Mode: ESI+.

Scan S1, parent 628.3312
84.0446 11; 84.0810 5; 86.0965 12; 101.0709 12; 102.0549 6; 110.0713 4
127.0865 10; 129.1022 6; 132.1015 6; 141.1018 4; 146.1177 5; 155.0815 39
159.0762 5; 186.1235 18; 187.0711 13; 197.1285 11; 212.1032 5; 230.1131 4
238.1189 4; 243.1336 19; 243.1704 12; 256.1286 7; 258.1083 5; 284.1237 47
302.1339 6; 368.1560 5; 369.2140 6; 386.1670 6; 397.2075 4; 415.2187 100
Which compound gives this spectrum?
Likely formula C27H45N7O10 ([M+H]+, ion C27H46N7O10+). Likely class: Carboxylic acids and derivatives. Confidence 0.87. Retention 126 s.
Peaks: 84.0446: C4H6NO+; 84.0810: C5H10N+; 86.0965: C5H12N+; 101.0709: C4H9N2O+; 102.0549: C4H8NO2+; 110.0713: C5H8N3+; 127.0865: C6H11N2O+; 129.1022: C6H13N2O+; 132.1015: C6H14NO2+; 141.1018: C7H13N2O+; 146.1177: C7H16NO2+; 155.0815: C7H11N2O2+; 159.0762: C6H11N2O3+; 186.1235: C8H16N3O2+; 187.0711: C7H11N2O4+; 197.1285: C10H17N2O2+; 212.1032: C9H14N3O3+; 230.1131: C9H16N3O4+; 238.1189: C11H16N3O3+; 243.1336: C11H19N2O4+; 243.1704: C12H23N2O3+; 256.1286: C11H18N3O4+; 258.1083: C10H16N3O5+; 284.1237: C12H18N3O5+; 302.1339: C12H20N3O6+; 369.2140: C17H29N4O5+; 386.1670: C15H24N5O7+; 415.2187: C18H31N4O7+

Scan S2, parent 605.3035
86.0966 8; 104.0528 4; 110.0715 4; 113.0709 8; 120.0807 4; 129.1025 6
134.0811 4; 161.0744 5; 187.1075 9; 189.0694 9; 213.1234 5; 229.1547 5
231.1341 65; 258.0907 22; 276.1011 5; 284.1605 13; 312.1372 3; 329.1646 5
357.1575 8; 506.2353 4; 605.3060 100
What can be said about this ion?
Fragments with one fitting formula: 134.0811 C5H12NO3+, 129.1025 C6H13N2O+, 120.0807 C8H10N+, 113.0709 C5H9N2O+, 86.0966 C5H12N+. Retention 136 s.

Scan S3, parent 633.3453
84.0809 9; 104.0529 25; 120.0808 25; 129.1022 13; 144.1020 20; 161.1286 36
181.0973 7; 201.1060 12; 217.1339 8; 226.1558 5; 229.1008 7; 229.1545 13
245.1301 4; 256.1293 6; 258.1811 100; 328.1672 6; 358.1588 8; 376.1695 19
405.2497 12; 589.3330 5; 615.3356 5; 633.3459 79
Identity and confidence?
Fragments with one fitting formula: 161.1286 C7H17N2O2+, 144.1020 C7H14NO2+, 129.1022 C6H13N2O+, 120.0808 C8H10N+, 84.0809 C5H10N+. Possible markers: 120.0808 (phenylalanine immonium). Retention 140 s.

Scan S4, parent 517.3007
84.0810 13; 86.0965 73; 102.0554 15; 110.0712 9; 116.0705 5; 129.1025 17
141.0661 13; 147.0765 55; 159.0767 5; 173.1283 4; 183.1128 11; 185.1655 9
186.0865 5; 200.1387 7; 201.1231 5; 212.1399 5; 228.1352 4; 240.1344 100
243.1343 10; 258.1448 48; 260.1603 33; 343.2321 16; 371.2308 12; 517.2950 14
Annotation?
Fragments with one fitting formula: 147.0765 C5H11N2O3+, 141.0661 C6H9N2O2+, 129.1025 C6H13N2O+, 110.0712 C5H8N3+, 102.0554 C4H8NO2+, 86.0965 C5H12N+, 84.0810 C5H10N+. Possible markers: 86.0965 (leucine or isoleucine immonium). Retention 110 s.

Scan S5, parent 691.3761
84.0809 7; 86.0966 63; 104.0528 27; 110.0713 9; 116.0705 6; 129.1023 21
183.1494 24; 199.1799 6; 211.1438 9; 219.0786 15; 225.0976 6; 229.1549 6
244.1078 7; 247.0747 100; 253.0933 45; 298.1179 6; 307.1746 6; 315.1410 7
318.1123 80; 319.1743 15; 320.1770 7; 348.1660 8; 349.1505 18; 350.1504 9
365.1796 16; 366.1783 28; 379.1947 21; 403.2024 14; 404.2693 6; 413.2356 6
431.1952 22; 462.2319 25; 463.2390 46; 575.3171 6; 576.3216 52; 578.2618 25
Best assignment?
Fragments with one fitting formula: 129.1023 C6H13N2O+, 116.0705 C5H10NO2+, 110.0713 C5H8N3+, 86.0966 C5H12N+, 84.0809 C5H10N+. Possible markers: 86.0966 (leucine or isoleucine immonium). Retention 144 s.

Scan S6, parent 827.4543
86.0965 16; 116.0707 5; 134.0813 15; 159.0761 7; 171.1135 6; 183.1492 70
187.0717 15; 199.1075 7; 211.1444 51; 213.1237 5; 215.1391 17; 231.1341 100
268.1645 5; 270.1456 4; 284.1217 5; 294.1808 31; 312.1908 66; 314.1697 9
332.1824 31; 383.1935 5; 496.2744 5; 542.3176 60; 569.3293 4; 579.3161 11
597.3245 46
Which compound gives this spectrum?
Fragments with one fitting formula: 159.0761 C6H11N2O3+, 134.0813 C5H12NO3+, 86.0965 C5H12N+. Possible markers: 86.0965 (leucine or isoleucine immonium). Retention 140 s.

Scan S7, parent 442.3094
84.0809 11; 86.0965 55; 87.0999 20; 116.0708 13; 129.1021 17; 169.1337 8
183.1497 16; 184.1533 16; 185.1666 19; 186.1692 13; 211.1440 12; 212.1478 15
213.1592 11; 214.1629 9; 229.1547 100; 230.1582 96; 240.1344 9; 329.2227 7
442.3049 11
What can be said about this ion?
Likely formula C22H40N4O5 ([M+H]+, ion C22H41N4O5+). The selected precursor is its M+1 isotope peak. Confidence 0.84. Retention 154 s.

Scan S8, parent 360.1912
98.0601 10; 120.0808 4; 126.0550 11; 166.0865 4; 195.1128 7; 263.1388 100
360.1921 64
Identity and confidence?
[M+H]+ of C19H25N3O4; a weak lead is Pro-Pro-Phe, O=C(O)C(Cc1ccccc1)NC(=O)C1CCCN1C(=O)C1CCCN1 or something close to it. Likely class: Polypeptides. Confidence 0.56. Retention 158 s.
Chance of each structure for C19H25N3O4 [M+H]+: Pro-Pro-Phe, O=C(O)C(Cc1ccccc1)NC(=O)C1CCCN1C(=O)C1CCCN1, p=56%; Pro-Phe-Pro, O=C(NC(Cc1ccccc1)C(=O)N1CCCC1C(=O)O)C1CCCN1, p=9%; not listed, p=35%
Peaks: 98.0601: C5H8NO+; 120.0808: C8H10N+; 126.0550: C6H8NO2+; 166.0865: C9H12NO2+; 195.1128: C10H15N2O2+; 263.1388: C14H19N2O3+ (loss of C5H7NO); 360.1921: C19H26N3O4+ (precursor)

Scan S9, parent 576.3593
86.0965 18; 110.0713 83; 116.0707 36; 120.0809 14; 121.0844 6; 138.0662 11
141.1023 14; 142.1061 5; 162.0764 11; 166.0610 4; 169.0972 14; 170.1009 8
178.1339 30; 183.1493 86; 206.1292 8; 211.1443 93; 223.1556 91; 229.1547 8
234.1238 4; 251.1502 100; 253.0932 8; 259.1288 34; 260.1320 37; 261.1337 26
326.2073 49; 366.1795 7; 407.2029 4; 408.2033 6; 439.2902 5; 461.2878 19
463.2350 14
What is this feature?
Fragments with one fitting formula: 169.0972 C8H13N2O2+, 141.1023 C7H13N2O+, 138.0662 C6H8N3O+, 120.0809 C8H10N+, 116.0707 C5H10NO2+, 110.0713 C5H8N3+, 86.0965 C5H12N+. Possible markers: 110.0713 (histidine immonium), 86.0965 (leucine or isoleucine immonium). Retention 145 s.

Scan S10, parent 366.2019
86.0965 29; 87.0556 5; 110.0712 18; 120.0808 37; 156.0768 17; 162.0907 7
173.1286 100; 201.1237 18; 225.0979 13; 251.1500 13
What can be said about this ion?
[M+H]+ of C18H27N3O5; a weak lead is Ser-Leu-Phe, CC(C)CC(NC(=O)C(N)CO)C(=O)NC(Cc1ccccc1)C(=O)O or something close to it. Likely class: Polypeptides. Confidence 0.52. Retention 150 s.
Chance of each structure for C18H27N3O5 [M+H]+: Ser-Leu-Phe, CC(C)CC(NC(=O)C(N)CO)C(=O)NC(Cc1ccccc1)C(=O)O, p=26%; Ser-Ile-Phe, CCC(C)C(NC(=O)C(N)CO)C(=O)NC(Cc1ccccc1)C(=O)O, p=7%; not listed, p=67%
Peaks: 86.0965: C5H12N+; 87.0556: C3H7N2O+; 110.0712: C5H8N3+; 120.0808: C8H10N+; 156.0768: C6H10N3O2+; 162.0907: C10H12NO+; 173.1286: C8H17N2O2+; 201.1237: C9H17N2O3+

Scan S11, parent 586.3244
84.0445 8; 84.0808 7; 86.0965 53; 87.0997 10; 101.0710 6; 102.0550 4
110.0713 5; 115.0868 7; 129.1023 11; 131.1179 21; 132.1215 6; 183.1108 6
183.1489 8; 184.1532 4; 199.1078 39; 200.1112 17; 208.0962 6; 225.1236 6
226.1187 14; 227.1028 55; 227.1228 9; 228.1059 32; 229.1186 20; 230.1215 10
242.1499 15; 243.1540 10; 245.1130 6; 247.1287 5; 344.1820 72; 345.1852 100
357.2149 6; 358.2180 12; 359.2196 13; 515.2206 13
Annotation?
Fragments with one fitting formula: 131.1179 C6H15N2O+, 129.1023 C6H13N2O+, 115.0868 C5H11N2O+, 101.0710 C4H9N2O+, 86.0965 C5H12N+, 84.0808 C5H10N+, 84.0445 C4H6NO+. Possible markers: 86.0965 (leucine or isoleucine immonium). Retention 119 s.

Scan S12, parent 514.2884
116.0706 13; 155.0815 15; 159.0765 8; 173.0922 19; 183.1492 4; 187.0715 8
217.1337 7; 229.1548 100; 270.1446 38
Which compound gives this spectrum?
Tentative composition C23H40N5O8+. Confidence 0.67. Retention 131 s.
Peaks: 116.0706: C5H10NO2+; 155.0815: C7H11N2O2+; 159.0765: C6H11N2O3+; 173.0922: C7H13N2O3+; 183.1492: C10H19N2O+; 187.0715: C7H11N2O4+; 217.1337: C13H17N2O+; 229.1548: C11H21N2O3+; 270.1446: C12H20N3O4+

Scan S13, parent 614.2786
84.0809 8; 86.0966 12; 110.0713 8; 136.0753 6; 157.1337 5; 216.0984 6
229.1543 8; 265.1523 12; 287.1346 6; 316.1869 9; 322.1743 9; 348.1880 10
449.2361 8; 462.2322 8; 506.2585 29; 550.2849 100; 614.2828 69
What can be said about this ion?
Tentative composition C28H41N5NaO9+. Another ion of the same compound would help confirm this. Retention 132 s.

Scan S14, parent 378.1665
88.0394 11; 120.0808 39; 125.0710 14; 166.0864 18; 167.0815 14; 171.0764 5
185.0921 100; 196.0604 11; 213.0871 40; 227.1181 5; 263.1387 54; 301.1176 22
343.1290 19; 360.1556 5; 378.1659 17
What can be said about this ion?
[M+H]+ of C18H23N3O6; a weak lead is Asp-Pro-Phe, NC(CC(=O)O)C(=O)N1CCCC1C(=O)NC(Cc1ccccc1)C(=O)O or something close to it. Likely class: Polypeptides. Confidence 0.54. Retention 118 s.
Chance of each structure for C18H23N3O6 [M+H]+: Asp-Pro-Phe, NC(CC(=O)O)C(=O)N1CCCC1C(=O)NC(Cc1ccccc1)C(=O)O, p=54%; not listed, p=46%
Peaks: 88.0394: C3H6NO2+; 120.0808: C8H10N+; 125.0710: C6H9N2O+; 166.0864: C9H12NO2+; 167.0815: C8H11N2O2+; 171.0764: C7H11N2O3+; 185.0921: C8H13N2O3+; 196.0604: C9H10NO4+; 213.0871: C9H13N2O4+; 227.1181: C14H15N2O+; 263.1387: C14H19N2O3+; 301.1176: C16H17N2O4+ (loss of C2H7NO2); 343.1290: C18H19N2O5+ (loss of H2O + NH3); 360.1556: C18H22N3O5+ (loss of H2O); 378.1659: C18H24N3O6+ (precursor)

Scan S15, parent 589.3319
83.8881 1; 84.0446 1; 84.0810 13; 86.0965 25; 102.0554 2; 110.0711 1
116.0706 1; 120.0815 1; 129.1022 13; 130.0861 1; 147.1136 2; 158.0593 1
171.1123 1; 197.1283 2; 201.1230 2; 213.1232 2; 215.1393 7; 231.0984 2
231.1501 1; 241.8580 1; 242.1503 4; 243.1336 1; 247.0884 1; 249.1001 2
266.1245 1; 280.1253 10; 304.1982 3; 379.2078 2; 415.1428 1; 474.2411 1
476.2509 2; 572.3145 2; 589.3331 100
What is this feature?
Fragments with one fitting formula: 129.1022 C6H13N2O+, 102.0554 C4H8NO2+, 86.0965 C5H12N+, 84.0810 C5H10N+, 84.0446 C4H6NO+. Possible markers: 86.0965 (leucine or isoleucine immonium), 84.0810 (lysine or pipecolate immonium). Retention 139 s.

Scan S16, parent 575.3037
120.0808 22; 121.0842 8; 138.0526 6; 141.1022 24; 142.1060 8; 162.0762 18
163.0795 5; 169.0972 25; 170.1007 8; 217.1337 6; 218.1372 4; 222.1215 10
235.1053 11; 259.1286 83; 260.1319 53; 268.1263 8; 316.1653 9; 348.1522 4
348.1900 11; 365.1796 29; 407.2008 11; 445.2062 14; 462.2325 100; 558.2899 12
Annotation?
Fragments with one fitting formula: 169.0972 C8H13N2O2+, 141.1022 C7H13N2O+, 120.0808 C8H10N+. Possible markers: 120.0808 (phenylalanine immonium). Retention 147 s.

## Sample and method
Sample origin: Bacillus subtilis
Acquired on: Q-Exactive
Dataset: SystemWide MS course MZmine-GNPS tutorial Test Data
